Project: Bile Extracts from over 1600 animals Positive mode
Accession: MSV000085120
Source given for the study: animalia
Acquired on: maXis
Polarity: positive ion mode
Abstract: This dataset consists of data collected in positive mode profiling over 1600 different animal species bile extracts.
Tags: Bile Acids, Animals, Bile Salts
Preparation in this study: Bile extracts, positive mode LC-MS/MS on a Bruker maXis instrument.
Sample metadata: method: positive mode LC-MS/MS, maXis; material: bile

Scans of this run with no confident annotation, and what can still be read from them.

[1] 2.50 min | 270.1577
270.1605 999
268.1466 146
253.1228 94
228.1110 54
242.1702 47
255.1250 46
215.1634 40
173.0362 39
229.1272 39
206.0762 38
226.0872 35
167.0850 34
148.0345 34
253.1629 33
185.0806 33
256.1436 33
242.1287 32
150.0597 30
Losses from the precursor: C2H4 to 242.1287, C3H6 to 228.1110.

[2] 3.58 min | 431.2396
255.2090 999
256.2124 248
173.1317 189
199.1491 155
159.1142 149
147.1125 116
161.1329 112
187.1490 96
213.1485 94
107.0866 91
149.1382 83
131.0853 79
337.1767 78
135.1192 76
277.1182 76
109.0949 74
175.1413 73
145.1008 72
Losses from the precursor: C6H8O6 to 255.2090. Best ion formula, uncertain: C25H35O6+. This ion alone may not settle the call. Estimated probability 0.65.

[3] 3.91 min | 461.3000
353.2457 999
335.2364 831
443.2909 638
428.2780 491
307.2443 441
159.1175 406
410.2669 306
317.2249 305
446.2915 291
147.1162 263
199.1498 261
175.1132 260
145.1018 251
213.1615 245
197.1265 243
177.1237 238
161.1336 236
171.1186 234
Losses from the precursor: H2O to 443.2909. Best ion formula, uncertain: C26H41N2O5+. Estimated probability 0.79.
Ranked candidates for C26H40N2O5 [M+H]+: 21% CON=C(C)C1C(C(C)[N+](=O)[O-])CC2C3CC=C4CC(OC(C)=O)CCC4(C)C3CCC21C | 79% other

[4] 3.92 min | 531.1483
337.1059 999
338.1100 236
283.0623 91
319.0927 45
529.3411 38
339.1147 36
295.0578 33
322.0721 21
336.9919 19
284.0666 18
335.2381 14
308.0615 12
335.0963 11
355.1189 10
Best ion formula, uncertain: C26H27O12+. Estimated probability 0.56.

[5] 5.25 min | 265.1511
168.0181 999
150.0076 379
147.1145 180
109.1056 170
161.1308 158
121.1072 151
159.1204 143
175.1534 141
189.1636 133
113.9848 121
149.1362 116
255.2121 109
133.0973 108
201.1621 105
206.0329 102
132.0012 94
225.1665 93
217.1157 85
Not annotated.

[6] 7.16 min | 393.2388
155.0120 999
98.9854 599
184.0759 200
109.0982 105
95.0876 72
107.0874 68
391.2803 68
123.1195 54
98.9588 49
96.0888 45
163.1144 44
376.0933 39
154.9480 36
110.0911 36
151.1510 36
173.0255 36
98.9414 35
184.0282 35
Composition C19H38O6P+; not identified further. A better scan would help confirm this.

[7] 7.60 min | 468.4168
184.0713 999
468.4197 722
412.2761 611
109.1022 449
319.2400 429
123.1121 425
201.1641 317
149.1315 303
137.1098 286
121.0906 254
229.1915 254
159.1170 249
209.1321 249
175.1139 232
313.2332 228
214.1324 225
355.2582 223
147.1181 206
Low-mass fragments fit 159.1170 C12H15+, 109.1022 C8H13+.

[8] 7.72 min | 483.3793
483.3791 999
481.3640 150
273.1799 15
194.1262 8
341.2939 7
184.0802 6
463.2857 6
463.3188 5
Best ion formula, uncertain: C30H52NaO3+.
